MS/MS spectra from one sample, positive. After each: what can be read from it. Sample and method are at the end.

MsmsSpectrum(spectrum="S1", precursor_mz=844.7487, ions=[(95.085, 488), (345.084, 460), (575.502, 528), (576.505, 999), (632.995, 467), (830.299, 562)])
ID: Ion formula probably C54H99O6+. What was isolated is the M+1 isotope of that ion. RT = 1262 s Energy setting: 30.

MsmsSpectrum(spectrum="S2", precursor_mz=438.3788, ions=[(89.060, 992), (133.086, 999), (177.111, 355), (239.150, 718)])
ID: Likely formula C23H48O6 ([M+NH4]+, ion C23H52NO6+). Likely class: Organooxygen compounds. Estimated probability 0.89. RT = 1260 s Energy setting: 30.
Ranked candidates for C23H48O6 [M+NH4]+: 2-[2-[2-[2-(2-tridecoxyethoxy)ethoxy]ethoxy]ethoxy]ethanol, CCCCCCCCCCCCCOCCOCCOCCOCCOCCO, p=13%; CCCCCCCCCCCC(C)OCCOCCOCCOCCOCCO (in silico), p=8%; CCCCCCCC(CCCCC)OCCOCCOCCOCCOCCO, p=3%; other, p=76%

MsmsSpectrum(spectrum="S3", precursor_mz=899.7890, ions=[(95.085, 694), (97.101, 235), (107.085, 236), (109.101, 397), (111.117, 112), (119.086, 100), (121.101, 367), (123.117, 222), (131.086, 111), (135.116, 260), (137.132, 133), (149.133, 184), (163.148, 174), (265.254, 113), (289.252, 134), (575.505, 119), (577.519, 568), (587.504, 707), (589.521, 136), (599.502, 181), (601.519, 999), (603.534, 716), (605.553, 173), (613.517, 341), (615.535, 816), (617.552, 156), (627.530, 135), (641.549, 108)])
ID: Ion formula probably C57H104NO6+. The spectrum may be mixed. RT = 1261 s Energy setting: 30.

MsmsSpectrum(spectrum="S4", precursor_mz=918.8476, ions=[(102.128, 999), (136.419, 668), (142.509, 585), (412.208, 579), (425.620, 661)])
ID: The ion is C58H112NO6+. A better scan would help confirm this. Some main peaks are unassigned, so the spectrum may be mixed. RT = 1262 s Energy setting: 30.

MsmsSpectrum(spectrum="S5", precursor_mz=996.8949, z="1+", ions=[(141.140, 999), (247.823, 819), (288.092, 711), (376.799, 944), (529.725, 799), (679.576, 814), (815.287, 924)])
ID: Ion formula probably C64H118NO6+. Some main peaks are unassigned, so the spectrum may be mixed. RT = 1261 s Energy setting: 30.

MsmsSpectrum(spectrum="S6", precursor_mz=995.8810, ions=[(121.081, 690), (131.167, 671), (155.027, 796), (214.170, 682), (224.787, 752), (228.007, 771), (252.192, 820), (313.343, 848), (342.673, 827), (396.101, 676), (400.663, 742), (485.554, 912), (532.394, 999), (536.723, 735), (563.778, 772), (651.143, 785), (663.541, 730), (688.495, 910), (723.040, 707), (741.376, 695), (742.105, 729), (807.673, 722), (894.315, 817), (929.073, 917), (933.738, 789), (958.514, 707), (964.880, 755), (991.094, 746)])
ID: Ion formula probably C64H116NO6+. What was isolated is the M+1 isotope of that ion. RT = 1261 s Energy setting: 30.

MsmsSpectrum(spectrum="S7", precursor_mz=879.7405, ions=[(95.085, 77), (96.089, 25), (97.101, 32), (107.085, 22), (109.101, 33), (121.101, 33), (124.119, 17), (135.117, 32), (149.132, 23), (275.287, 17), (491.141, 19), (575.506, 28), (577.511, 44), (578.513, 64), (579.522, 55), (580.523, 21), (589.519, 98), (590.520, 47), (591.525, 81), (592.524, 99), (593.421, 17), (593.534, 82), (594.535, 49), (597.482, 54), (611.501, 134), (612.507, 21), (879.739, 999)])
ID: Likely formula C55H100O6 ([M+Na]+, ion C55H100NaO6+). RT = 1263 s Energy setting: 30.

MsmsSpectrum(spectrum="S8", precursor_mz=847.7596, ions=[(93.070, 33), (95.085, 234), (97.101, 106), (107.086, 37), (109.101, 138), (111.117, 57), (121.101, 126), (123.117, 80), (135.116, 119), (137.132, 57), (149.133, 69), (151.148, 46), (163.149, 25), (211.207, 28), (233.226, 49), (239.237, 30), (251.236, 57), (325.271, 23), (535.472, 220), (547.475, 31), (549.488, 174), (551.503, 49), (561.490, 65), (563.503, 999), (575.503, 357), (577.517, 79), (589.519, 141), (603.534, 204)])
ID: Ion formula probably C53H100NO6+. RT = 1262 s Energy setting: 30.

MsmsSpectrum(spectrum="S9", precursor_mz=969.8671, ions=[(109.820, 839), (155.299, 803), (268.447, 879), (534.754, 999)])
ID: Ion formula probably C62H114NO6+. What was isolated is the M+1 isotope of that ion. RT = 1262 s Energy setting: 30.

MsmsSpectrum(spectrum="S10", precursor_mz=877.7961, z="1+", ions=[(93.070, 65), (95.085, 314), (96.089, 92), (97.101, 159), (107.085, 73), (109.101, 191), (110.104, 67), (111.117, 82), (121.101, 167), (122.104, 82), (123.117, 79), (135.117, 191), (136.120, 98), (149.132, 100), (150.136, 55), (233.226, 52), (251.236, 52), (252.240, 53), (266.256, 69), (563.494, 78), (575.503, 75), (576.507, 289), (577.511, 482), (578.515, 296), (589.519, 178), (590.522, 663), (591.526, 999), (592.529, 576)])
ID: The ion is C54H105N2O6+. Another ion of the same compound would help confirm this. Estimated probability 0.97. RT = 1262 s Energy setting: 30.

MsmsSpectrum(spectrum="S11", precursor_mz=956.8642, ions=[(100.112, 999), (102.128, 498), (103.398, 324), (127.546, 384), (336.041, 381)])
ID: Ion formula probably C61H114NO6+. Likely class: Glycerolipids. Estimated probability 0.85. RT = 1261 s Energy setting: 30.

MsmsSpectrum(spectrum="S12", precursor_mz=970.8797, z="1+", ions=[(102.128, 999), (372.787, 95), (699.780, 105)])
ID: Ion formula probably C62H116NO6+. Likely class: Glycerolipids. Estimated probability 0.87. RT = 1261 s Energy setting: 30.

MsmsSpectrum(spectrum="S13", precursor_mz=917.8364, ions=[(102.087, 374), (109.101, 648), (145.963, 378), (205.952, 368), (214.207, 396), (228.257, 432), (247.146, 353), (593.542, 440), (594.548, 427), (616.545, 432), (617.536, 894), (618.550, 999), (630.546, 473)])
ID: Ion formula probably C58H110NO6+. What was isolated is the M+1 isotope of that ion. RT = 1263 s Energy setting: 30.

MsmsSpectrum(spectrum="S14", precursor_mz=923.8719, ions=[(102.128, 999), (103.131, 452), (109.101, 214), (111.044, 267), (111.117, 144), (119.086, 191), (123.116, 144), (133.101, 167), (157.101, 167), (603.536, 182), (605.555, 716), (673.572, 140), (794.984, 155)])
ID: Ion formula probably C57H115N2O6+. Another ion of the same compound would help confirm this. Estimated probability 0.88. RT = 1263 s Energy setting: 30.

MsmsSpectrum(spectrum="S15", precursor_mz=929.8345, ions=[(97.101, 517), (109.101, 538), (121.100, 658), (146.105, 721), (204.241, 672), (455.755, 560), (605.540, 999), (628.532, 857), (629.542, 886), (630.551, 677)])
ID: The ion is C59H110NO6+. What was isolated is the M+1 isotope of that ion. RT = 1261 s Energy setting: 30.

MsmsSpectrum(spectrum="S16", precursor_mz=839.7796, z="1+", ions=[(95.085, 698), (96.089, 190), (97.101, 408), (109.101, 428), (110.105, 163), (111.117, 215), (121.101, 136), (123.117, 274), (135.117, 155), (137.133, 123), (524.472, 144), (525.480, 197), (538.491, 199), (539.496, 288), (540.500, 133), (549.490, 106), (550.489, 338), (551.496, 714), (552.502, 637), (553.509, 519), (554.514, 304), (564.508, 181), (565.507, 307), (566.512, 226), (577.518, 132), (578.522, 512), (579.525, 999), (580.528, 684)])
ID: The ion is C51H103N2O6+. Another ion of the same compound would help confirm this. RT = 1263 s Energy setting: 30.

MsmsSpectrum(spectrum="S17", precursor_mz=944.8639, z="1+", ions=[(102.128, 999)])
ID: Ion formula probably C60H114NO6+. Estimated probability 0.65. RT = 1261 s Energy setting: 30.

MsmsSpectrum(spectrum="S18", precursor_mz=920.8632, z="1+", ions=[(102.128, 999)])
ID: The ion is C58H114NO6+. A better scan would help confirm this. Estimated probability 0.90. RT = 1262 s Energy setting: 30.

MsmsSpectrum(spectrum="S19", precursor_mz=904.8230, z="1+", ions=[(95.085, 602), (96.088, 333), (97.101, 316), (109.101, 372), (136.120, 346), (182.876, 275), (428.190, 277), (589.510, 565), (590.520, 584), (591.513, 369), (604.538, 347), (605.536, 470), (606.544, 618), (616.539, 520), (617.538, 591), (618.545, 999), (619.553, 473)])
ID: Ion formula probably C57H108NO6+. What was isolated is the M+2 isotope of that ion. Estimated probability 0.72. RT = 1262 s Energy setting: 30.

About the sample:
Instrument: Thermo Orbitrap ID-X Tribrid
Sample: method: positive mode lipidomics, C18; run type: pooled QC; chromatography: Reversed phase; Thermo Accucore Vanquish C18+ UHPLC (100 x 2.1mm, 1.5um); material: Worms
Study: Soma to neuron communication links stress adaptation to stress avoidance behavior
